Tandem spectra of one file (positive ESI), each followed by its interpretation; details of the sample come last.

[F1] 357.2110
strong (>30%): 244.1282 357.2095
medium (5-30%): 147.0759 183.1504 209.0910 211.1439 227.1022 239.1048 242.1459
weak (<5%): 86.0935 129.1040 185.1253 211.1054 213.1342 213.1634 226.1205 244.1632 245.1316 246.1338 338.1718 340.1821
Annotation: Assigned ions: 244.1282 C10H18N3O4+, 227.1022 C10H15N2O4+, 211.1439 C11H19N2O2+, 147.0759 C5H11N2O3+. Best ion formula, uncertain: C16H29N4O5+. Confidence 0.58. Retention 1.0 min.
Possible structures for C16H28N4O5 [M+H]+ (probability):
- Ile-Pro-Gln, CCC(C)C(N)C(=O)N1CCCC1C(=O)NC(CCC(N)=O)C(=O)O 0.31
- Leu-Pro-Gln, CC(C)CC(N)C(=O)N1CCCC1C(=O)NC(CCC(N)=O)C(=O)O 0.05
- not listed 0.64

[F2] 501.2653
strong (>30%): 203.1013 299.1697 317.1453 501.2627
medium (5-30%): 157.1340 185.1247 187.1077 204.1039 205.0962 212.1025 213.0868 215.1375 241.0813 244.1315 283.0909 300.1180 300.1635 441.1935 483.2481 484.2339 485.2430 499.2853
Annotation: C21H37N6O8+; most likely C21H36N6O8 as [M+H]+. No structure assigned. Likely class: Polypeptides. A better scan would help confirm this. Confidence 0.93. Retention 1.0 min.

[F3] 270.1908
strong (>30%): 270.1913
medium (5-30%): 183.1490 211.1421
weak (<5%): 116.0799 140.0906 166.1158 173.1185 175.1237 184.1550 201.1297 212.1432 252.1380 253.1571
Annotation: Best ion formula, uncertain: C12H24N5O2+. A better scan would help confirm this. Confidence 0.72. Retention 1.0 min.
Possible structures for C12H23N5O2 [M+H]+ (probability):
- cyclo(L-Leu-Arg), CC(C)CC1NC(=O)C(CCCNC(=N)N)NC1=O 0.24
- CCC(C)C1NC(=O)C(CCCNC(=N)N)NC1=O (in silico) 0.03
- not listed 0.73

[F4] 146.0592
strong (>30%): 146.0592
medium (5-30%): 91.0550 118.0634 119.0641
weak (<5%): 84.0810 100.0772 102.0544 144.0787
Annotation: Composition C9H8NO+; not identified further. A better scan would help confirm this. Confidence 0.97. Retention 1.1 min.

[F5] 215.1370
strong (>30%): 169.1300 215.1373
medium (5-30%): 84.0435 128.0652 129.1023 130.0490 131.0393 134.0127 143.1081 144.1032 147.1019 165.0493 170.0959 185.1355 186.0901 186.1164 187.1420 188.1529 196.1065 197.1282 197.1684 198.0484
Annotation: Composition C10H19N2O3+; not identified further. A better scan would help confirm this. Retention 1.1 min.

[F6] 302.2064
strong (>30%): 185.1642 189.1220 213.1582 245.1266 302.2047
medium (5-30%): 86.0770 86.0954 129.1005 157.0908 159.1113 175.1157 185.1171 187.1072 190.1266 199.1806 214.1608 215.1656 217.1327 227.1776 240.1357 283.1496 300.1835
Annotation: Best ion formula, uncertain: C14H28N3O4+. Confidence 0.68. Retention 1.1 min.

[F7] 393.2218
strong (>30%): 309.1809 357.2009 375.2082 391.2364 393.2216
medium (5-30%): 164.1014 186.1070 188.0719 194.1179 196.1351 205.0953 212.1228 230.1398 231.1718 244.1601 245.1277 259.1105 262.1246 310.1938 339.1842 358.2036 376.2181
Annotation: Best ion formula, uncertain: C17H33N2O8+. Confidence 0.59. Retention 1.1 min.

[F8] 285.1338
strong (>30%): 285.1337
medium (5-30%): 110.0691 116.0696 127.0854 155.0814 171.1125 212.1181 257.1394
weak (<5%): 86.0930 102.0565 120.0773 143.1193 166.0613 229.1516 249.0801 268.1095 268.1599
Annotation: Tentatively CYCLO(-HIS-PHE), O=C1NC(Cc2cnc[nH]2)C(=O)NC1Cc1ccccc1 or a related isomer (C15H16N4O2, [M+H]+). Confidence 0.59. Retention 1.1 min.
Possible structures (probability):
- CYCLO(-HIS-PHE), O=C1NC(Cc2cnc[nH]2)C(=O)NC1Cc1ccccc1 as [M+H]+ 0.59
- Phe-his, NC(Cc1ccccc1)C(=O)NC(Cc1cnc[nH]1)C(=O)O as [M+H-H2O]+ 0.03
- not listed 0.38

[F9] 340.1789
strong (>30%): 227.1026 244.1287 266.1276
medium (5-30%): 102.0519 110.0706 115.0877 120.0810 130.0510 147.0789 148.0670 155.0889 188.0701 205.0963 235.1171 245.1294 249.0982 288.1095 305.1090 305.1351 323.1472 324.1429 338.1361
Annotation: Tentatively Alogliptin, Cn1c(=O)cc(N2CCCC(N)C2)n(Cc2ccccc2C#N)c1=O or a related isomer (C18H21N5O2, [M+H]+). A better scan would help confirm this. Confidence 0.61. Retention 1.2 min.
Possible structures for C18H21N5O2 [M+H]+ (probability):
- Alogliptin, Cn1c(=O)cc(N2CCCC(N)C2)n(Cc2ccccc2C#N)c1=O 0.31
- not listed 0.69

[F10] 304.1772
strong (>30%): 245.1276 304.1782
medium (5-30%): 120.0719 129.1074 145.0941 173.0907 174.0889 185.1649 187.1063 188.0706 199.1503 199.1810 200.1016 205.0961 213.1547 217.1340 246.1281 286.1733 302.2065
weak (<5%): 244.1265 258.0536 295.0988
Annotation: Best ion formula, uncertain: C15H22N5O2+. A better scan would help confirm this. Retention 1.2 min.

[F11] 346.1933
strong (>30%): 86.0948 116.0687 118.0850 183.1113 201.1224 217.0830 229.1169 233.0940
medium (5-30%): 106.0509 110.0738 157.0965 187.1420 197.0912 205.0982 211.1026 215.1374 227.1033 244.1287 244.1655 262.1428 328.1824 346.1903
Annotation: Tentatively Glu-Val-Val, CC(C)C(NC(=O)C(NC(=O)C(N)CCC(=O)O)C(C)C)C(=O)O or a related isomer (C15H27N3O6, [M+H]+). Confidence 0.50. Retention 1.2 min.
Possible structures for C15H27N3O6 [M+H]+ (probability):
- Glu-Val-Val, CC(C)C(NC(=O)C(NC(=O)C(N)CCC(=O)O)C(C)C)C(=O)O 0.36
- not listed 0.64

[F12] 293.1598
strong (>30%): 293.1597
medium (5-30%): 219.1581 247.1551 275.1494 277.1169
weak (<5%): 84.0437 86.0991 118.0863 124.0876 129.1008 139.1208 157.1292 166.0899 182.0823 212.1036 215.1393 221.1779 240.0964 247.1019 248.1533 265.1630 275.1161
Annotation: Assigned ions: 275.1494 C14H19N4O2+, 265.1630 C13H21N4O2+, 247.1551 C13H19N4O+, 221.1779 C12H21N4+, 129.1008 C6H13N2O+, 118.0863 C5H12NO2+. Best ion formula, uncertain: C14H21N4O3+. Confidence 0.78. Retention 1.2 min.

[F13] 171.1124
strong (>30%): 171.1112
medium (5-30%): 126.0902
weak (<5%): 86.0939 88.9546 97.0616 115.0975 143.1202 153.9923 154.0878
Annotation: Best ion formula, uncertain: C8H15N2O2+. A better scan would help confirm this. Retention 1.3 min.

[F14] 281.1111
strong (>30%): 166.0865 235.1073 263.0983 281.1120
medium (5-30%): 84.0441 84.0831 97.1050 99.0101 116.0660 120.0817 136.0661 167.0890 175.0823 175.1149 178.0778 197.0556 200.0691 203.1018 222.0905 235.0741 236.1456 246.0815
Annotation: Peaks explained: 235.1073 C12H15N2O3+, 166.0865 C9H12NO2+. Tentatively Asp-Phe, NC(CC(=O)O)C(=O)NC(Cc1ccccc1)C(=O)O or a related isomer (C13H16N2O5, [M+H]+). Likely class: Carboxylic acids and derivatives. Confidence 0.58. Retention 1.3 min.
Possible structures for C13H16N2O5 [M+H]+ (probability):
- Asp-Phe, NC(CC(=O)O)C(=O)NC(Cc1ccccc1)C(=O)O 0.58
- beta-aspartyl-phenylalanine, NC(CC(=O)NC(Cc1ccccc1)C(=O)O)C(=O)O 0.04
- not listed 0.38

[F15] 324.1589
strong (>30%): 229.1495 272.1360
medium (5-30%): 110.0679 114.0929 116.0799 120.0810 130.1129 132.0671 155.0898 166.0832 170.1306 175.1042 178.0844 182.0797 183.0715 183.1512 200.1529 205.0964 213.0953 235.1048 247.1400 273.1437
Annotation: By mass alone: 116.0799 C4H10N3O+, 114.0929 C6H12NO+. Retention 1.3 min.

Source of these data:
Sample origin: Staphylococcus epidermidis
MS platform: maXis
Sample: medium: Tryptic Soy Broth; setting: healthy human skin isolate; material: bacterial culture supernatant extract; extract: methanol
Data set: Staphylococcus healthy skin isolates
